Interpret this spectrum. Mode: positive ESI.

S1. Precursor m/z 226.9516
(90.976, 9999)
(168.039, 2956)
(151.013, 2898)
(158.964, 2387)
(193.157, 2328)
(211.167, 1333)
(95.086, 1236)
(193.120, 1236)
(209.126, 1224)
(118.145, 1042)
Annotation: No confident match or formula. RT = 0.4 min

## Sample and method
MS platform: Maxis II q-TOF
Run details: run type: blank
Project: Various plant parts
MassIVE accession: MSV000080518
